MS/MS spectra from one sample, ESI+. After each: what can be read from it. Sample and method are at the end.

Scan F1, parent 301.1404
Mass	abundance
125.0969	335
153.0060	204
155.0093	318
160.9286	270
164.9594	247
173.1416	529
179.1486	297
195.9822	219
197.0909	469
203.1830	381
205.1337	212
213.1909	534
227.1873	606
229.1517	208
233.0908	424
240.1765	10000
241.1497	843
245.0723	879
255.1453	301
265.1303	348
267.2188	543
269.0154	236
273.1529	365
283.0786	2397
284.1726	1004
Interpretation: Tentative composition C16H22NaO4+. A better scan would help confirm this. Observed at 613 s.

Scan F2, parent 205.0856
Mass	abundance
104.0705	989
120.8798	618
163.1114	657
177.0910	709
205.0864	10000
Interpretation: Tentative composition C12H13O3+. A better scan would help confirm this. Observed at 613 s.

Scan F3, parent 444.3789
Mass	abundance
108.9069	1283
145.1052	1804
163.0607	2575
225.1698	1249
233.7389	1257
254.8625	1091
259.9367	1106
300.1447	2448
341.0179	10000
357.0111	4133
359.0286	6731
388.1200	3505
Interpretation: Likely siloxane background ion. (p = 0.95). Observed at 614 s.

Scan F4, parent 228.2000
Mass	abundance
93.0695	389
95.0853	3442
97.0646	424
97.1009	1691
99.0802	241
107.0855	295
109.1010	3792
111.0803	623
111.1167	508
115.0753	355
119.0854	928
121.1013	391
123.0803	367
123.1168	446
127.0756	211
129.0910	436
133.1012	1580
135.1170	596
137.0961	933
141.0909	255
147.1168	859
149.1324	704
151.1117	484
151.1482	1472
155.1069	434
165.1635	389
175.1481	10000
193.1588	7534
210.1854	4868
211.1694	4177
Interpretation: Not annotated. Observed at 615 s.

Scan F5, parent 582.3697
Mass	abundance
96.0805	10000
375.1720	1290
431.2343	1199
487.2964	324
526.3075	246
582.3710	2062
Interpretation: Low-mass fragments fit 96.0805 C6H10N+. Tentative formulas, best first: C35H53NO4P+, score 0.22. Observed at 616 s.

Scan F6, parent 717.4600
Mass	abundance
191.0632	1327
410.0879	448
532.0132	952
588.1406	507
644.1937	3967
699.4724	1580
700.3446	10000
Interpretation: Tentative composition C42H61N4O6+. A better scan would help confirm this. Some main peaks are unassigned, so the spectrum may be mixed. Observed at 625 s.

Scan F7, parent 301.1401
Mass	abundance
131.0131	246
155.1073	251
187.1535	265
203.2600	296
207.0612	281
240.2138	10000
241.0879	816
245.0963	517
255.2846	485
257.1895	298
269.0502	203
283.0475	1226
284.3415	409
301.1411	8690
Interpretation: Composition C16H22NaO4+; not identified further. Another ion of the same compound would help confirm this. Observed at 626 s.

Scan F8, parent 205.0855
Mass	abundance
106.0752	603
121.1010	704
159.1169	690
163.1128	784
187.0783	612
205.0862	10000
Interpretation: Tentative composition C12H13O3+. A better scan would help confirm this. Observed at 626 s.

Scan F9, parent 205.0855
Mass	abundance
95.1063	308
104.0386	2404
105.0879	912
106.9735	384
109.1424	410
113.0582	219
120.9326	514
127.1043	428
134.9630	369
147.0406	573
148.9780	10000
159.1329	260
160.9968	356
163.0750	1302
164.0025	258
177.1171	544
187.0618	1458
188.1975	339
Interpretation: Tentative composition C12H13O3+. A better scan would help confirm this. Some main peaks are unassigned, so the spectrum may be mixed. Observed at 627 s.

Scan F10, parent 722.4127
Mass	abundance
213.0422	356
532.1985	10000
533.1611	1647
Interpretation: Tentative composition C42H57N3NaO6+. A better scan would help confirm this. Some main peaks are unassigned, so the spectrum may be mixed. Observed at 629 s.

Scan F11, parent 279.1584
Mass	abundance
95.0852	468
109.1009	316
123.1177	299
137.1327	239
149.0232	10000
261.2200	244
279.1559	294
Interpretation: [M+H]+ of C16H22O4; a weak lead is Dibutyl phthalate, CCCCOC(=O)c1ccccc1C(=O)OCCCC or something close to it. Likely class: Benzene and substituted derivatives. (p = 0.52). Observed at 636 s.
Annotated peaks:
- 95.0852: C7H11+
- 149.0232: C8H5O3+
- 279.1559: C16H23O4+ (precursor)
Candidates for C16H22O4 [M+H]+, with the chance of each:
- Dibutyl phthalate, CCCCOC(=O)c1ccccc1C(=O)OCCCC 0.52
- Diisobutyl phthalate, CC(C)COC(=O)c1ccccc1C(=O)OCC(C)C 0.07
- MEHP, CCCCC(CC)COC(=O)c1ccccc1C(=O)O 0.05
- none of these 0.36

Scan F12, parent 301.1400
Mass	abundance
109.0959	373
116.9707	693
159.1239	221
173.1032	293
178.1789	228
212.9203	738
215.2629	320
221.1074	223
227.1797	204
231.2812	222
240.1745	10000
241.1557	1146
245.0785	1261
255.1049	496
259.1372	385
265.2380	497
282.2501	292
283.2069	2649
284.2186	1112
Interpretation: Tentative composition C16H22NaO4+. A better scan would help confirm this. Observed at 637 s.

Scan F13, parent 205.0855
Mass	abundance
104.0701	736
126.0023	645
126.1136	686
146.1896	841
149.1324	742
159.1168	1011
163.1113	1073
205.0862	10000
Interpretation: Tentative composition C12H13O3+. A better scan would help confirm this. Observed at 638 s.

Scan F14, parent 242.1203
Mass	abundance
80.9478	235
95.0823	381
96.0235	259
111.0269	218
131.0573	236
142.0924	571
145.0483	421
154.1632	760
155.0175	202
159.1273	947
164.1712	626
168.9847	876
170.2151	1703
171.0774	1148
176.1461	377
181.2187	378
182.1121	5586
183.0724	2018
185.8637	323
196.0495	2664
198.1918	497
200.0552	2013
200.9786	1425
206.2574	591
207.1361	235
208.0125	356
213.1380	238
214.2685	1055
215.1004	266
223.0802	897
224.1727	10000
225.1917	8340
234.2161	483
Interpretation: Tentative composition C12H20NO2S+. A better scan would help confirm this. Some main peaks are unassigned, so the spectrum may be mixed. Observed at 642 s.

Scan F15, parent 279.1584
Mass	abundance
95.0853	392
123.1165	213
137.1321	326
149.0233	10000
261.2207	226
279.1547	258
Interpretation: [M+H]+ of C16H22O4; a weak lead is Dibutyl phthalate, CCCCOC(=O)c1ccccc1C(=O)OCCCC or something close to it. Likely class: Benzene and substituted derivatives. (p = 0.51). Observed at 649 s.
Annotated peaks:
- 149.0233: C8H5O3+
Candidates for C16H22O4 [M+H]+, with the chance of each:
- Dibutyl phthalate, CCCCOC(=O)c1ccccc1C(=O)OCCCC 0.51
- Diisobutyl phthalate, CC(C)COC(=O)c1ccccc1C(=O)OCC(C)C 0.07
- MEHP, CCCCC(CC)COC(=O)c1ccccc1C(=O)O 0.05
- none of these 0.37

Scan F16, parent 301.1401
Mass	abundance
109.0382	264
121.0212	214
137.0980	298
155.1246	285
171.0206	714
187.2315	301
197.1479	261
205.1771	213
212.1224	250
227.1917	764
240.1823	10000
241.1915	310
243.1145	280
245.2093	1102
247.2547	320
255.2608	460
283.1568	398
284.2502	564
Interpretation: Tentative composition C16H22NaO4+. A better scan would help confirm this. Observed at 650 s.

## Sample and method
Species: Homo sapiens
Mass spectrometer: LTQ Velos ETD
Study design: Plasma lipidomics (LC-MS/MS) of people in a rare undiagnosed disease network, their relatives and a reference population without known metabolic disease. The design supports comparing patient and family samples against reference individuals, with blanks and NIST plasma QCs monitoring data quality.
Material: blood plasma
Clinical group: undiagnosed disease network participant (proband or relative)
Method: LC-MS/MS lipidomics positive mode
Data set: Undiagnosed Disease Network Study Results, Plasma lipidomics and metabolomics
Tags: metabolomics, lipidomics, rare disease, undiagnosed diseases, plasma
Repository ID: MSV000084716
